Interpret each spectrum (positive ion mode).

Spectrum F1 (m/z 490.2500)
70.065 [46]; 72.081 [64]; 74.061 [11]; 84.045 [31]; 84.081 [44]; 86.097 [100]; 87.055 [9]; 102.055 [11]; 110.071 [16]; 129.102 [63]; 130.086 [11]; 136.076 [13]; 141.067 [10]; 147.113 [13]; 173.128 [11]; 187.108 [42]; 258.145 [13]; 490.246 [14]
Best ion formula, uncertain: C20H36N5O9+. (p = 0.53). Eluted at 40 s.
Peaks: 490.246 C20H36N5O9+ precursor; 258.145 C11H20N3O4+; 187.108 C8H15N2O3+; 173.128 C8H17N2O2+; 147.113 C6H15N2O2+; 141.067 C6H9N2O2+; 136.076 C8H10NO+; 130.086 C6H12NO2+; 129.102 C6H13N2O+; 110.071 C5H8N3+; 102.055 C4H8NO2+; 87.055 C3H7N2O+; 86.097 C5H12N+; 84.081 C5H10N+; 84.045 C4H6NO+; 74.061 C3H8NO+; 72.081 C4H10N+; 70.065 C4H8N+

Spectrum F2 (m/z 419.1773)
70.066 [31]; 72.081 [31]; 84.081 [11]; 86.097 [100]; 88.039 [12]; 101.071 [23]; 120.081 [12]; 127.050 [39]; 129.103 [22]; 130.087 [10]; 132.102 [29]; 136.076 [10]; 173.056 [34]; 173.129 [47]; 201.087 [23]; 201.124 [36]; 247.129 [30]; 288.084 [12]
Ion C16H27N4O9+, likely [M+H]+ of C16H26N4O9; structure open. (p = 0.86). Eluted at 53 s.
Peaks: 288.084 C10H14N3O7+ (C6H13NO2 lost); 247.129 C10H19N2O5+ (C6H8N2O4 lost); 201.124 C9H17N2O3+; 201.087 C8H13N2O4+; 173.129 C8H17N2O2+; 173.056 C6H9N2O4+; 136.076 C8H10NO+; 132.102 C6H14NO2+; 130.087 C6H12NO2+; 129.103 C6H13N2O+; 127.050 C5H7N2O2+; 120.081 C8H10N+; 101.071 C4H9N2O+; 88.039 C3H6NO2+; 86.097 C5H12N+; 84.081 C5H10N+; 72.081 C4H10N+; 70.066 C4H8N+

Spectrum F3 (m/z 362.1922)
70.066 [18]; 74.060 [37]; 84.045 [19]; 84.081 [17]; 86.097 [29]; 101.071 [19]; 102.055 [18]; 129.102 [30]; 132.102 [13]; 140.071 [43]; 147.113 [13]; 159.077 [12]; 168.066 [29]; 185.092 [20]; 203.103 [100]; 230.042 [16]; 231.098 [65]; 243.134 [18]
Tentatively Thr-Glu-Ile, CCC(C)C(NC(=O)C(CCC(=O)O)NC(=O)C(N)C(C)O)C(=O)O or a related isomer (C15H27N3O7, [M+H]+). Class: Polypeptides. (p = 0.51). Eluted at 64 s.
Peaks: 243.134 C11H19N2O4+ (C4H9NO3 lost); 231.098 C9H15N2O5+ (C6H13NO2 lost); 230.042 C9H10O7+•; 203.103 C8H15N2O4+ (C7H13NO3 lost); 185.092 C8H13N2O3+ (C7H15NO4 lost); 168.066 C8H10NO3+ (C7H18N2O4 lost); 159.077 C6H11N2O3+; 147.113 C6H15N2O2+; 140.071 C7H10NO2+; 132.102 C6H14NO2+; 129.102 C6H13N2O+; 102.055 C4H8NO2+; 101.071 C4H9N2O+; 86.097 C5H12N+; 84.081 C5H10N+; 84.045 C4H6NO+; 74.060 C3H8NO+; 70.066 C4H8N+
Chance of each structure for C15H27N3O7 [M+H]+: Thr-Glu-Leu, CC(C)CC(NC(=O)C(CCC(=O)O)NC(=O)C(N)C(C)O)C(=O)O: 0.25; Thr-Glu-Ile, CCC(C)C(NC(=O)C(CCC(=O)O)NC(=O)C(N)C(C)O)C(=O)O: 0.09; not listed: 0.66

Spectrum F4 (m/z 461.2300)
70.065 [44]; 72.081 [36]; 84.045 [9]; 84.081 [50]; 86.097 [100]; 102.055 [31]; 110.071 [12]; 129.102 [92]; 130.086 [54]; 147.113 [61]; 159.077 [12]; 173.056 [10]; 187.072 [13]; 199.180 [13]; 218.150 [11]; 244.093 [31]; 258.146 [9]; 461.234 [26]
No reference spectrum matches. No formula scored well. Low-mass fragments fit 173.056 C6H9N2O4+, 159.077 C6H11N2O3+, 147.113 C6H15N2O2+, 129.102 C6H13N2O+, 110.071 C5H8N3+, 102.055 C4H8NO2+, 86.097 C5H12N+, 84.081 C5H10N+, 84.045 C4H6NO+, 72.081 C4H10N+, 70.065 C4H8N+. Possible markers: 86.097 (leucine or isoleucine immonium), 84.081 (lysine or pipecolate immonium), 70.065 (proline immonium). Eluted at 61 s.

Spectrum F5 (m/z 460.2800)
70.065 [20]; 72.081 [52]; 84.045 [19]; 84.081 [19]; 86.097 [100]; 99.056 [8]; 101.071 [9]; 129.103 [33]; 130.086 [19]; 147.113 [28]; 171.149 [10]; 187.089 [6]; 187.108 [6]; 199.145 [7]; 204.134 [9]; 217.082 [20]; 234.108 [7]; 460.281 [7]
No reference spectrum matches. Ranked ion formulas (unconfirmed): C25H38N3O5+ (score 0.52, explains 94%). Top candidate: [M+H]+ of C25H37N3O5. Under C25H38N3O5+: main product ions: 234.108 C8H16N3O5+, 217.082 C8H13N2O5+, 204.134 C8H18N3O3+, 199.145 C10H19N2O2+, 187.108 C8H15N2O3+, 171.149 C9H19N2O+, 147.113 C6H15N2O2+, 130.086 C6H12NO2+, 129.103 C6H13N2O+, 101.071 C4H9N2O+, 99.056 C4H7N2O+, 86.097 C5H12N+, 84.081 C5H10N+, 84.045 C4H6NO+, 72.081 C4H10N+, 70.065 C4H8N+. Eluted at 46 s.

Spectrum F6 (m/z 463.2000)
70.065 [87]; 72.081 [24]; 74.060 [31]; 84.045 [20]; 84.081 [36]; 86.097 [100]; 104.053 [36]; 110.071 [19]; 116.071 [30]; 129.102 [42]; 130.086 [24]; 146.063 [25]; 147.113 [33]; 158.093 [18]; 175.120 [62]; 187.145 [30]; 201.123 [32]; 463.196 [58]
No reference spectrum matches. No formula scored well. Low-mass fragments fit 158.093 C6H12N3O2+, 147.113 C6H15N2O2+, 130.086 C6H12NO2+, 129.102 C6H13N2O+, 116.071 C5H10NO2+, 110.071 C5H8N3+, 86.097 C5H12N+, 84.081 C5H10N+, 84.045 C4H6NO+, 74.060 C3H8NO+, 72.081 C4H10N+, 70.065 C4H8N+. Possible markers: 110.071 (histidine immonium), 86.097 (leucine or isoleucine immonium), 84.081 (lysine or pipecolate immonium). Eluted at 34 s.

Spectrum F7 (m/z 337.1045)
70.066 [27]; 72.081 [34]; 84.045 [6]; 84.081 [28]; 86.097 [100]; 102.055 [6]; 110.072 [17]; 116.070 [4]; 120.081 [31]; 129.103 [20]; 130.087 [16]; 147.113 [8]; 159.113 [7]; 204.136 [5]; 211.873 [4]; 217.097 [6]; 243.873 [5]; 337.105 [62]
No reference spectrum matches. Ranked ion formulas (unconfirmed): C16H13N6O3+ (score 0.18, explains 79%). Low-mass fragments fit 147.113 C6H15N2O2+, 130.087 C6H12NO2+, 129.103 C6H13N2O+, 120.081 C8H10N+, 110.072 C5H8N3+, 102.055 C4H8NO2+, 86.097 C5H12N+, 84.081 C5H10N+, 84.045 C4H6NO+, 72.081 C4H10N+, 70.066 C4H8N+. Possible markers: 120.081 (phenylalanine immonium), 110.072 (histidine immonium), 86.097 (leucine or isoleucine immonium). Eluted at 50 s.

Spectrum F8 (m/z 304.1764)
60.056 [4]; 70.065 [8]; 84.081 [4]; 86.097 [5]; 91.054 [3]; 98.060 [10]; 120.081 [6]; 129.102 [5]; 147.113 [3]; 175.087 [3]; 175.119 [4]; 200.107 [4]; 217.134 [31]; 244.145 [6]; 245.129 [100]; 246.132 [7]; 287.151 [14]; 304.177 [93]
[M+H]+ of C15H21N5O2; probably N=C(N)NCCCC1NC(=O)C(Cc2ccccc2)NC1=O or a near isomer. Class: Carboxylic acids and derivatives. (p = 0.76). Eluted at 41 s.
Peaks: 304.177 C15H22N5O2+ precursor; 287.151 C15H19N4O2+ (NH3 lost); 245.129 C14H17N2O2+ (CH5N3 lost); 244.145 C14H18N3O+ (CH4N2O lost); 217.134 C13H17N2O+ (C2H5N3O lost); 200.107 C13H14NO+ (C2H8N4O lost); 175.119 C6H15N4O2+ (C9H7N lost); 129.102 C6H13N2O+ (C9H9N3O lost); 120.081 C8H10N+ (C7H12N4O2 lost); 98.060 C5H8NO+; 86.097 C5H12N+; 84.081 C5H10N+; 70.065 C4H8N+
Chance of each structure for C15H21N5O2 [M+H]+: N=C(N)NCCCC1NC(=O)C(Cc2ccccc2)NC1=O: 0.76; not listed: 0.24

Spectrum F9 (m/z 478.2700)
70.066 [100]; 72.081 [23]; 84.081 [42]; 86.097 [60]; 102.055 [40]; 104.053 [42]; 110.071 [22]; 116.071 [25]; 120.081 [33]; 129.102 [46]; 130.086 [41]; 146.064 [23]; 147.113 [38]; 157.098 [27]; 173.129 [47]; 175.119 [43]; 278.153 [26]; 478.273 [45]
Ion C20H40N5O6S+, likely [M+H]+ of C20H39N5O6S; structure open. A better scan would help confirm this. (p = 0.77). Eluted at 34 s.
Peaks: 478.273 C20H40N5O6S+ precursor; 278.153 C11H24N3O3S+; 175.119 C6H15N4O2+; 173.129 C8H17N2O2+; 157.098 C7H13N2O2+; 147.113 C6H15N2O2+; 146.064 C6H12NOS+; 130.086 C6H12NO2+; 129.102 C6H13N2O+; 120.081 C8H10N+; 116.071 C5H10NO2+; 110.071 C5H8N3+; 104.053 C4H10NS+; 102.055 C4H8NO2+; 86.097 C5H12N+; 84.081 C5H10N+; 72.081 C4H10N+; 70.066 C4H8N+

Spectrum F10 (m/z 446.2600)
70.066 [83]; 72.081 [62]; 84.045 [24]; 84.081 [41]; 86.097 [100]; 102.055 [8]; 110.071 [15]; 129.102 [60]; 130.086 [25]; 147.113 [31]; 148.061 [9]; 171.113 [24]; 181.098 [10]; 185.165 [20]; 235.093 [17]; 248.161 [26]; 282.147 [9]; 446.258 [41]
Ion C19H36N5O7+, likely [M+H]+ of C19H35N5O7; structure open. A better scan would help confirm this. (p = 0.77). Eluted at 39 s.
Peaks: 446.258 C19H36N5O7+ precursor; 248.161 C10H22N3O4+ (C9H14N2O3 lost); 235.093 C8H15N2O6+; 185.165 C10H21N2O+; 181.098 C9H13N2O2+; 171.113 C8H15N2O2+; 148.061 C5H10NO4+; 147.113 C6H15N2O2+; 130.086 C6H12NO2+; 129.102 C6H13N2O+; 110.071 C5H8N3+; 102.055 C4H8NO2+; 86.097 C5H12N+; 84.081 C5H10N+; 84.045 C4H6NO+; 72.081 C4H10N+; 70.066 C4H8N+

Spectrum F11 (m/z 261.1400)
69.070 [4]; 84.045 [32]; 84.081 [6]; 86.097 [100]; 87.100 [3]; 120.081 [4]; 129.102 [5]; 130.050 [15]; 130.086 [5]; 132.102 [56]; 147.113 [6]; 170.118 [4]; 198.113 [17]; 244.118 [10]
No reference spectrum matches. No formula scored well. Low-mass fragments fit 147.113 C6H15N2O2+, 132.102 C6H14NO2+, 86.097 C5H12N+, 84.081 C5H10N+, 84.045 C4H6NO+. Possible markers: 86.097 (leucine or isoleucine immonium), 84.045 (glutamate or glutamine fragment). Eluted at 53 s.

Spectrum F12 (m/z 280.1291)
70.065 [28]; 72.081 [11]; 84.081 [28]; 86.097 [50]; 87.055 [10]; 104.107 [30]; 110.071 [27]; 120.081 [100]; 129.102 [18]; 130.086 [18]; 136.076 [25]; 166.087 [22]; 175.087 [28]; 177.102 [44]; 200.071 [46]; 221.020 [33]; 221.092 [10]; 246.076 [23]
[M+H]+ of C13H17N3O4; probably asparaginyl-phenylalanine, NC(=O)CC(N)C(=O)NC(Cc1ccccc1)C(=O)O or a near isomer. Class: Carboxylic acids and derivatives. (p = 0.87). Eluted at 47 s.
Peaks: 221.092 C11H13N2O3+ (C2H5NO lost); 200.071 C12H10NO2+ (CH8N2O2 lost); 177.102 C10H13N2O+ (C3H5NO3 lost); 175.087 C10H11N2O+ (C3H7NO3 lost); 166.087 C9H12NO2+ (C4H6N2O2 lost); 136.076 C8H10NO+ (C5H8N2O3 lost); 130.086 C6H12NO2+ (C7H6N2O2 lost); 129.102 C6H13N2O+ (C7H5NO3 lost); 120.081 C8H10N+ (C5H8N2O4 lost); 110.071 C5H8N3+ (C8H10O4 lost); 104.107 C5H14NO+ (C8H4N2O3 lost); 87.055 C3H7N2O+ (C10H11NO3 lost); 86.097 C5H12N+ (C8H6N2O4 lost); 84.081 C5H10N+ (C8H8N2O4 lost); 72.081 C4H10N+; 70.065 C4H8N+
Chance of each structure for C13H17N3O4 [M+H]+: asparaginyl-phenylalanine, NC(=O)CC(N)C(=O)NC(Cc1ccccc1)C(=O)O: 0.87; not listed: 0.13

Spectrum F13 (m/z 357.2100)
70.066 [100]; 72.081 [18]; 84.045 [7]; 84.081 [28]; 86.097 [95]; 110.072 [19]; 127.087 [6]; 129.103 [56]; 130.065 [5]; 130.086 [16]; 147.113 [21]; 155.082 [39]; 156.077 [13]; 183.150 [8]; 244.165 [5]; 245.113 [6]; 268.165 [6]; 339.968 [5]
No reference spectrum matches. No formula scored well. Low-mass fragments fit 156.077 C6H10N3O2+, 155.082 C7H11N2O2+, 147.113 C6H15N2O2+, 130.086 C6H12NO2+, 129.103 C6H13N2O+, 127.087 C6H11N2O+, 110.072 C5H8N3+, 86.097 C5H12N+, 84.081 C5H10N+, 84.045 C4H6NO+, 72.081 C4H10N+, 70.066 C4H8N+. Possible markers: 110.072 (histidine immonium), 86.097 (leucine or isoleucine immonium), 84.081 (lysine or pipecolate immonium). Eluted at 49 s.

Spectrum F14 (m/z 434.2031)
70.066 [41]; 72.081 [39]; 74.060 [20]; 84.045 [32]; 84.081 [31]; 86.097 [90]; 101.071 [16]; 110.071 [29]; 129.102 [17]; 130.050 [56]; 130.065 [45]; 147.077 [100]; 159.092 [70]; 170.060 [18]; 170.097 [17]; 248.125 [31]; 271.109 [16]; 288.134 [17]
[M+H]+ of C20H27N5O6; probably CC(O)C(NC(=O)C(N)Cc1c[nH]c2ccccc12)C(=O)NC(CCC(N)=O)C(=O)O or a near isomer. (p = 0.74). Eluted at 38 s.
Peaks: 288.134 C15H18N3O3+ (C5H10N2O3 lost); 271.109 C15H15N2O3+ (C5H13N3O3 lost); 248.125 C9H18N3O5+ (C11H10N2O lost); 170.097 C12H12N+; 170.060 C11H8NO+; 159.092 C10H11N2+; 147.077 C5H11N2O3+; 130.065 C9H8N+; 130.050 C5H8NO3+; 129.102 C6H13N2O+; 110.071 C5H8N3+; 101.071 C4H9N2O+; 86.097 C5H12N+; 84.081 C5H10N+; 84.045 C4H6NO+; 74.060 C3H8NO+; 72.081 C4H10N+; 70.066 C4H8N+
Chance of each structure for C20H27N5O6 [M+H]+: CC(O)C(NC(=O)C(N)Cc1c[nH]c2ccccc12)C(=O)NC(CCC(N)=O)C(=O)O: 0.74; not listed: 0.26

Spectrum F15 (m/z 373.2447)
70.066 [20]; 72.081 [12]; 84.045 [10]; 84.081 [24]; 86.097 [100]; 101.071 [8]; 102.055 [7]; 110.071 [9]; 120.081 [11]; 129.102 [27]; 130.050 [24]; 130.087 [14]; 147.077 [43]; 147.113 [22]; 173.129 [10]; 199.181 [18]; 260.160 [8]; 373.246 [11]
Tentatively Ile-Ile-Gln, CCC(C)C(N)C(=O)NC(C(=O)NC(CCC(N)=O)C(=O)O)C(C)CC or a related isomer (C17H32N4O5, [M+H]+). (p = 0.52). Eluted at 49 s.
Peaks: 373.246 C17H33N4O5+ precursor; 199.181 C11H23N2O+ (C6H10N2O4 lost); 173.129 C8H17N2O2+; 147.113 C6H15N2O2+; 147.077 C5H11N2O3+; 130.087 C6H12NO2+; 130.050 C5H8NO3+; 129.102 C6H13N2O+; 120.081 C8H10N+; 110.071 C5H8N3+; 102.055 C4H8NO2+; 101.071 C4H9N2O+; 86.097 C5H12N+; 84.081 C5H10N+; 84.045 C4H6NO+; 72.081 C4H10N+; 70.066 C4H8N+
Chance of each structure for C17H32N4O5 [M+H]+: Ile-Ile-Gln, CCC(C)C(N)C(=O)NC(C(=O)NC(CCC(N)=O)C(=O)O)C(C)CC: 0.16; Ile-Leu-Gln, CCC(C)C(N)C(=O)NC(CC(C)C)C(=O)NC(CCC(N)=O)C(=O)O: 0.05; Leu-Ile-Gln, CCC(C)C(NC(=O)C(N)CC(C)C)C(=O)NC(CCC(N)=O)C(=O)O: 0.04; Leu-Leu-Gln, CC(C)CC(N)C(=O)NC(CC(C)C)C(=O)NC(CCC(N)=O)C(=O)O: 0.04; not listed: 0.71

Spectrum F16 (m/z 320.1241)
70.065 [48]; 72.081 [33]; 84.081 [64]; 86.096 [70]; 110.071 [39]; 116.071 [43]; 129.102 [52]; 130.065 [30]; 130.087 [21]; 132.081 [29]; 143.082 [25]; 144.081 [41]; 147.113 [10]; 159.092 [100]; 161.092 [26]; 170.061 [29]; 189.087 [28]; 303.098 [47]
Tentatively Tryptophyl-Aspartate, NC(Cc1c[nH]c2ccccc12)C(=O)NC(CC(=O)O)C(=O)O or a related isomer (C15H17N3O5, [M+H]+). Class: Carboxylic acids and derivatives. (p = 0.66). Eluted at 43 s.
Peaks: 303.098 C15H15N2O5+ (NH3 lost); 189.087 C7H13N2O4+ (C8H5NO lost); 170.061 C11H8NO+ (C4H10N2O4 lost); 161.092 C6H13N2O3+ (C9H5NO2 lost); 159.092 C10H11N2+ (C5H7NO5 lost); 144.081 C10H10N+ (C5H8N2O5 lost); 143.082 C6H11N2O2+ (C9H7NO3 lost); 132.081 C9H10N+ (C6H8N2O5 lost); 130.087 C6H12NO2+ (C9H6N2O3 lost); 130.065 C9H8N+ (C6H10N2O5 lost); 129.102 C6H13N2O+ (C9H5NO4 lost); 116.071 C5H10NO2+; 110.071 C5H8N3+; 86.096 C5H12N+; 84.081 C5H10N+; 72.081 C4H10N+; 70.065 C4H8N+
Chance of each structure for C15H17N3O5 [M+H]+: Tryptophyl-Aspartate, NC(Cc1c[nH]c2ccccc12)C(=O)NC(CC(=O)O)C(=O)O: 0.66; not listed: 0.34

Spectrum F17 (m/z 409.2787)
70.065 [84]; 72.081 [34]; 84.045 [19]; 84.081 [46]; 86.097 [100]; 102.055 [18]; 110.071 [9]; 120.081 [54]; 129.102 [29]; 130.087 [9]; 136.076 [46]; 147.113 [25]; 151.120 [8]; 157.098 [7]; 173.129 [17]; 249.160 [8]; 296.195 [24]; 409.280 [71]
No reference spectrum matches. No formula scored well. Low-mass fragments fit 173.129 C8H17N2O2+, 157.098 C7H13N2O2+, 147.113 C6H15N2O2+, 136.076 C8H10NO+, 130.087 C6H12NO2+, 129.102 C6H13N2O+, 120.081 C8H10N+, 110.071 C5H8N3+, 102.055 C4H8NO2+, 86.097 C5H12N+, 84.081 C5H10N+, 84.045 C4H6NO+, 72.081 C4H10N+, 70.065 C4H8N+. Possible markers: 136.076 (tyrosine immonium), 120.081 (phenylalanine immonium), 86.097 (leucine or isoleucine immonium). Eluted at 44 s.

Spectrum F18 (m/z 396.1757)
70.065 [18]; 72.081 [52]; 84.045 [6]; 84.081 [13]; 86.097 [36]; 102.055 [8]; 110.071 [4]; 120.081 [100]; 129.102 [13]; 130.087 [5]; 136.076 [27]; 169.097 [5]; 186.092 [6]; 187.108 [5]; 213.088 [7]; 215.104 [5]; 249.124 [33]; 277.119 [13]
Tentatively Phe-Glu-Thr, CC(O)C(NC(=O)C(CCC(=O)O)NC(=O)C(N)Cc1ccccc1)C(=O)O or a related isomer (C18H25N3O7, [M+H]+). (p = 0.52). Eluted at 63 s.
Peaks: 277.119 C14H17N2O4+ (C4H9NO3 lost); 249.124 C13H17N2O3+ (C5H9NO4 lost); 215.104 C9H15N2O4+ (C9H11NO3 lost); 213.088 C9H13N2O4+ (C9H13NO3 lost); 187.108 C8H15N2O3+; 186.092 C12H12NO+; 169.097 C8H13N2O2+; 136.076 C8H10NO+; 130.087 C6H12NO2+; 129.102 C6H13N2O+; 120.081 C8H10N+; 110.071 C5H8N3+; 102.055 C4H8NO2+; 86.097 C5H12N+; 84.081 C5H10N+; 84.045 C4H6NO+; 72.081 C4H10N+; 70.065 C4H8N+
Chance of each structure for C18H25N3O7 [M+H]+: Phe-Glu-Thr, CC(O)C(NC(=O)C(CCC(=O)O)NC(=O)C(N)Cc1ccccc1)C(=O)O: 0.40; Glu-Phe-Thr, CC(O)C(NC(=O)C(Cc1ccccc1)NC(=O)C(N)CCC(=O)O)C(=O)O: 0.20; not listed: 0.40

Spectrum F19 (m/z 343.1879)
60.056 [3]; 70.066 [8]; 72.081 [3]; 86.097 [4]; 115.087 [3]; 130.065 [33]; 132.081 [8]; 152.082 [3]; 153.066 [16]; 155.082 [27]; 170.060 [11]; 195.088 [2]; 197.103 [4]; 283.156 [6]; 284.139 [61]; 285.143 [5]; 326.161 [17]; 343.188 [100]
Tentatively NC(N)=NCCCC1NC(=O)C(Cc2c[nH]c3ccccc23)NC1=O or a related isomer (C17H22N6O2, [M+H]+). (p = 0.55). Eluted at 53 s.
Peaks: 343.188 C17H23N6O2+ precursor; 326.161 C17H20N5O2+ (NH3 lost); 284.139 C16H18N3O2+ (CH5N3 lost); 283.156 C16H19N4O+ (CH4N2O lost); 197.103 C8H13N4O2+ (C9H10N2 lost); 195.088 C8H11N4O2+ (C9H12N2 lost); 170.060 C11H8NO+ (C6H15N5O lost); 155.082 C7H11N2O2+ (C10H12N4 lost); 153.066 C7H9N2O2+ (C10H14N4 lost); 152.082 C7H10N3O+ (C10H13N3O lost); 132.081 C9H10N+; 130.065 C9H8N+; 115.087 C5H11N2O+; 86.097 C5H12N+; 72.081 C4H10N+; 70.066 C4H8N+
Chance of each structure for C17H22N6O2 [M+H]+: NC(N)=NCCCC1NC(=O)C(Cc2c[nH]c3ccccc23)NC1=O: 0.55; not listed: 0.45

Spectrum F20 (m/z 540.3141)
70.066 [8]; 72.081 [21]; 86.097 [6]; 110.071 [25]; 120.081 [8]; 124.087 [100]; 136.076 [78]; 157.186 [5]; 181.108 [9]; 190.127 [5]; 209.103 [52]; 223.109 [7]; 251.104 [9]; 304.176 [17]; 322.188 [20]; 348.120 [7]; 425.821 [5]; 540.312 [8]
Ion C24H42N7O7+, likely [M+H]+ of C24H41N7O7; structure open. Class: Polypeptides. A better scan would help confirm this. (p = 0.80). Eluted at 53 s.
Peaks: 540.312 C24H42N7O7+ precursor; 322.188 C15H24N5O3+; 251.104 C13H11N6+; 223.109 C11H15N2O3+; 209.103 C9H13N4O2+; 136.076 C8H10NO+; 124.087 C6H10N3+; 120.081 C8H10N+; 110.071 C5H8N3+; 86.097 C5H12N+; 72.081 C4H10N+; 70.066 C4H8N+

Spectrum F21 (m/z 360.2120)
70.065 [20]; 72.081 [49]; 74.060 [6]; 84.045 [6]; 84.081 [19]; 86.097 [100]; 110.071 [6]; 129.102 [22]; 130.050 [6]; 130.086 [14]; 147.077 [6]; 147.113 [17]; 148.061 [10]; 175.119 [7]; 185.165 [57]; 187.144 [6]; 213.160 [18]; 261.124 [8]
Ion C16H30N3O6+, likely [M+H]+ of C16H29N3O6; structure open. A better scan would help confirm this. (p = 0.72). Eluted at 33 s.
Peaks: 261.124 C14H17N2O3+ (C2H13NO3 lost); 213.160 C11H21N2O2+ (C5H9NO4 lost); 187.144 C9H19N2O2+ (C7H11NO4 lost); 185.165 C10H21N2O+ (C6H9NO5 lost); 148.061 C5H10NO4+; 147.113 C6H15N2O2+; 147.077 C5H11N2O3+; 130.086 C6H12NO2+; 130.050 C5H8NO3+; 129.102 C6H13N2O+; 110.071 C5H8N3+; 86.097 C5H12N+; 84.081 C5H10N+; 84.045 C4H6NO+; 74.060 C3H8NO+; 72.081 C4H10N+; 70.065 C4H8N+
Chance of each structure for C16H29N3O6 [M+H]+: Val-Ile-Glu, CCC(C)C(NC(=O)C(N)C(C)C)C(=O)NC(CCC(=O)O)C(=O)O: 0.04; Leu-Val-Glu, CC(C)CC(N)C(=O)NC(C(=O)NC(CCC(=O)O)C(=O)O)C(C)C: 0.03; Ile-Val-Glu, CCC(C)C(N)C(=O)NC(C(=O)NC(CCC(=O)O)C(=O)O)C(C)C: 0.03; not listed: 0.90

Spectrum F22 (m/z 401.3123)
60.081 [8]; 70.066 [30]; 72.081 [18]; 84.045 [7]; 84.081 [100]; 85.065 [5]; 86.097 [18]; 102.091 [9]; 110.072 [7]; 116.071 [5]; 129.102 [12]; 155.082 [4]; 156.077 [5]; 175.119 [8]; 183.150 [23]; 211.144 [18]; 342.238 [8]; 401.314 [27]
Best ion formula, uncertain: C20H41N4O4+. (p = 0.74). Eluted at 40 s.
Peaks: 401.314 C20H41N4O4+ precursor; 342.238 C17H32N3O4+ (C3H9N lost); 211.144 C11H19N2O2+ (C9H22N2O2 lost); 183.150 C10H19N2O+; 175.119 C6H15N4O2+; 156.077 C6H10N3O2+; 155.082 C7H11N2O2+; 129.102 C6H13N2O+; 116.071 C5H10NO2+; 110.072 C5H8N3+; 102.091 C5H12NO+; 86.097 C5H12N+; 85.065 C5H9O+; 84.081 C5H10N+; 84.045 C4H6NO+; 72.081 C4H10N+; 70.066 C4H8N+; 60.081 C3H10N+

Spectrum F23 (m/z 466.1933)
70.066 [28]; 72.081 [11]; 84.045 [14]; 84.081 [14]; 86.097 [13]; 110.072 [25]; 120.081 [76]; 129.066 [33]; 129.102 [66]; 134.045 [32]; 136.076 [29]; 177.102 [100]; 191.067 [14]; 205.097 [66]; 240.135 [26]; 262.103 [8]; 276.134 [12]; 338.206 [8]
Tentatively CC(NC(=O)C(Cc1ccccc1)NC(=O)CN)C(=O)NCC(=O)NC(CC(=O)O)C(=O)O or a related isomer (C20H27N5O8, [M+H]+). Class: Polypeptides. A better scan would help confirm this. (p = 0.55). Eluted at 51 s.
Peaks: 276.134 C14H18N3O3+ (C6H10N2O5 lost); 262.103 C9H16N3O6+; 240.135 C11H18N3O3+; 205.097 C11H13N2O2+; 191.067 C6H11N2O5+; 177.102 C10H13N2O+; 136.076 C8H10NO+; 134.045 C4H8NO4+; 129.102 C6H13N2O+; 129.066 C5H9N2O2+; 120.081 C8H10N+; 110.072 C5H8N3+; 86.097 C5H12N+; 84.081 C5H10N+; 84.045 C4H6NO+; 72.081 C4H10N+; 70.066 C4H8N+
Chance of each structure for C20H27N5O8 [M+H]+: CC(NC(=O)C(Cc1ccccc1)NC(=O)CN)C(=O)NCC(=O)NC(CC(=O)O)C(=O)O: 0.55; not listed: 0.45

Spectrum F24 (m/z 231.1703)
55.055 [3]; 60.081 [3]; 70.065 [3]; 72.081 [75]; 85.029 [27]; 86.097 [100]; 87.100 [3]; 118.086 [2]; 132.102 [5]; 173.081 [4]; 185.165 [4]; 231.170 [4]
Tentatively ValylIsoleucine, CCC(C)C(NC(=O)C(N)C(C)C)C(=O)O or a related isomer (C11H22N2O3, [M+H]+). Class: Carboxylic acids and derivatives. (p = 0.54). Eluted at 44 s.
Peaks: 231.170 C11H23N2O3+ precursor; 132.102 C6H14NO2+ (C5H9NO lost); 86.097 C5H12N+ (C6H11NO3 lost); 85.029 C4H5O2+ (C7H18N2O lost); 72.081 C4H10N+ (C7H13NO3 lost)

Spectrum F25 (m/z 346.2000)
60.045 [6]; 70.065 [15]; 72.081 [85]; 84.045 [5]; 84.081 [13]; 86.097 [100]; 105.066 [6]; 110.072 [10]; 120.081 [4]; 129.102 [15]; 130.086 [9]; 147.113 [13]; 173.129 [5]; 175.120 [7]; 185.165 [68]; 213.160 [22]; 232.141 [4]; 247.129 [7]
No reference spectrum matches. No formula scored well. Low-mass fragments fit 173.129 C8H17N2O2+, 147.113 C6H15N2O2+, 130.086 C6H12NO2+, 129.102 C6H13N2O+, 110.072 C5H8N3+, 105.066 C3H9N2O2+, 86.097 C5H12N+, 84.081 C5H10N+, 84.045 C4H6NO+, 72.081 C4H10N+, 70.065 C4H8N+, 60.045 C2H6NO+. Possible markers: 86.097 (leucine or isoleucine immonium), 70.065 (proline immonium). Eluted at 35 s.

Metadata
Organism: Mus musculus
Instrument: Q Exactive
Preparation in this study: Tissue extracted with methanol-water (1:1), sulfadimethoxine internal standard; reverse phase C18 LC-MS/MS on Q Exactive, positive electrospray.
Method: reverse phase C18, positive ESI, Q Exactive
Extract: methanol-water (1:1)
Title: ABX 3D Mouse Plates 1-16
